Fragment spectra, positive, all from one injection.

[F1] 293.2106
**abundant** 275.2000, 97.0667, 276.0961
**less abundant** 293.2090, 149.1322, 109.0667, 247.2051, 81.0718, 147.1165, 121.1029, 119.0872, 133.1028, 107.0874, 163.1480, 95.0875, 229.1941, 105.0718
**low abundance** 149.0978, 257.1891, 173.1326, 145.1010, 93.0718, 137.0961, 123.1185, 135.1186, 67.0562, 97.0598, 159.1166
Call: C18H29O3+; most likely C18H28O3 as [M+H]+. No structure assigned. Estimated probability 0.77. Eluted at 898 s.
Peaks: m/z 293.2090 C18H29O3+ (precursor); m/z 275.2000 C18H27O2+; m/z 257.1891 C18H25O+; m/z 247.2051 C17H27O+; m/z 229.1941 C17H25+; m/z 173.1326 C13H17+; m/z 163.1480 C12H19+; m/z 149.1322 C11H17+; m/z 147.1165 C11H15+; m/z 145.1010 C11H13+; m/z 137.0961 C9H13O+

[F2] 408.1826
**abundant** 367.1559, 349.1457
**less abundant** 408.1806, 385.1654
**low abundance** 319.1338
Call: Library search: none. Ranked ion formulas (unconfirmed): C21H30NO5S+ (64% of fragment height). Eluted at 899 s.

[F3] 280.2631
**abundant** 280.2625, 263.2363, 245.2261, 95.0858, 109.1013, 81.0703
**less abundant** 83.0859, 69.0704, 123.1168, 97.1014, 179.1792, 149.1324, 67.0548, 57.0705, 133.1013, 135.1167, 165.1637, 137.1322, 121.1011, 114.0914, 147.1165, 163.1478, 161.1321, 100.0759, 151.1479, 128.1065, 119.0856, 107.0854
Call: C18H34NO+; most likely C18H33NO as [M+H]+. No structure assigned. Estimated probability 0.84. Eluted at 907 s.
Peaks: m/z 280.2625 C18H34NO+ (precursor); m/z 263.2363 C18H31O+; m/z 245.2261 C18H29+; m/z 179.1792 C13H23+; m/z 165.1637 C12H21+; m/z 163.1478 C12H19+; m/z 151.1479 C11H19+; m/z 149.1324 C11H17+; m/z 147.1165 C11H15+; m/z 137.1322 C10H17+; m/z 135.1167 C10H15+; m/z 133.1013 C10H13+; m/z 128.1065 C7H14NO+; m/z 123.1168 C9H15+; m/z 121.1011 C9H13+; m/z 119.0856 C9H11+; m/z 114.0914 C6H12NO+; m/z 109.1013 C8H13+; m/z 107.0854 C8H11+; m/z 100.0759 C5H10NO+; m/z 97.1014 C7H13+; m/z 95.0858 C7H11+; m/z 83.0859 C6H11+; m/z 81.0703 C6H9+; m/z 69.0704 C5H9+; m/z 67.0548 C5H7+; m/z 57.0705 C4H9+

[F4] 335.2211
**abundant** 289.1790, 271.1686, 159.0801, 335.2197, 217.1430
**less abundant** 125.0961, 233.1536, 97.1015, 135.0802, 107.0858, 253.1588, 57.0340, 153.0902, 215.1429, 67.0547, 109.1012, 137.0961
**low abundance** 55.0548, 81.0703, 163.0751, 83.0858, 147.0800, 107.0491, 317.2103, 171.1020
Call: Tentatively the lipid FA 18:5;O2 ethyl ester (C20H30O4, [M+H]+). Estimated probability 0.54. Eluted at 910 s.
Peaks: m/z 335.2197 C20H31O4+ (precursor); m/z 289.1790 C18H25O3+; m/z 271.1686 C18H23O2+; m/z 253.1588 C18H21O+; m/z 233.1536 C15H21O2+; m/z 217.1430 C11H21O4+; m/z 215.1429 C15H19O+; m/z 163.0751 C10H11O2+; m/z 159.0801 C11H11O+; m/z 153.0902 C9H13O2+; m/z 137.0961 C9H13O+; m/z 135.0802 C9H11O+; m/z 125.0961 C8H13O+; m/z 109.1012 C8H13+; m/z 107.0858 C8H11+; m/z 97.1015 C7H13+; m/z 83.0858 C6H11+; m/z 81.0703 C6H9+; m/z 67.0547 C5H7+; m/z 57.0340 C3H5O+; m/z 55.0548 C4H7+

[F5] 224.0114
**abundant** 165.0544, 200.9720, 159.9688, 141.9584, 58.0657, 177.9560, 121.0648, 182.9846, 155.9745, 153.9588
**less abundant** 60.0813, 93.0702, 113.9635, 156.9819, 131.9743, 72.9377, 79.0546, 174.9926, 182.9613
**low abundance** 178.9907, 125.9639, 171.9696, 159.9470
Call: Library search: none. Formula: undetermined. Eluted at 935 s.

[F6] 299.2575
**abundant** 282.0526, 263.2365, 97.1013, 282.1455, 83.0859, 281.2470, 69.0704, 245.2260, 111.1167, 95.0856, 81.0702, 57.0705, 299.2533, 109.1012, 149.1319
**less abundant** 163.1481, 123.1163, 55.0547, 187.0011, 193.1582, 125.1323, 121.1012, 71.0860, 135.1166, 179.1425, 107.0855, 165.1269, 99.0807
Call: Ion formula probably C18H35O3+. Estimated probability 0.80. Eluted at 937 s.
Peaks: m/z 281.2470 C18H33O2+; m/z 263.2365 C18H31O+; m/z 245.2260 C18H29+; m/z 163.1481 C12H19+; m/z 149.1319 C11H17+; m/z 135.1166 C10H15+; m/z 125.1323 C9H17+; m/z 123.1163 C9H15+; m/z 121.1012 C9H13+; m/z 111.1167 C8H15+; m/z 109.1012 C8H13+; m/z 107.0855 C8H11+; m/z 99.0807 C6H11O+; m/z 97.1013 C7H13+; m/z 95.0856 C7H11+; m/z 83.0859 C6H11+; m/z 81.0702 C6H9+; m/z 71.0860 C5H11+; m/z 69.0704 C5H9+; m/z 57.0705 C4H9+; m/z 55.0547 C4H7+

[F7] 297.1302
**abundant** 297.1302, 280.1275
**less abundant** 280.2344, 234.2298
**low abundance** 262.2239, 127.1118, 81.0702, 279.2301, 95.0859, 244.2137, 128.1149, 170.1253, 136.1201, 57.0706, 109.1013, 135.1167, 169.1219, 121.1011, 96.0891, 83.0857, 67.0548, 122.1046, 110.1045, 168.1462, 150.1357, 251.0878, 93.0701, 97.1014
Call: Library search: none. Formula: undetermined. By mass alone: 169.1219 C10H17O2+, 135.1167 C10H15+, 127.1118 C8H15O+, 121.1011 C9H13+, 109.1013 C8H13+, 95.0859 C7H11+, 81.0702 C6H9+. Eluted at 945 s.

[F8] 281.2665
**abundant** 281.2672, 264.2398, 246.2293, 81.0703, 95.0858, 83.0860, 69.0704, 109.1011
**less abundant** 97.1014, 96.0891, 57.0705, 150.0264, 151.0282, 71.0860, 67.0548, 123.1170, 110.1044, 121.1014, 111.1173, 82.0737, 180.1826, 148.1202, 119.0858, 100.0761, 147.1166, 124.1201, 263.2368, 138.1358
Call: Ion formula C18H34NO+; adduct and structure open. The selected precursor is its M+1 isotope peak. Estimated probability 0.98. Eluted at 983 s.

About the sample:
Organism: Solanum swartzianum
MS platform: Q Exactive Plus
Preparation in this study: Herbarium plant material extracted; LC-MS/MS on Q Exactive Plus in positive mode.
Material: herbarium plant specimen
Method: positive mode, Q Exactive Plus
Title: RFA Herbarium Solanum samples 2018
Repository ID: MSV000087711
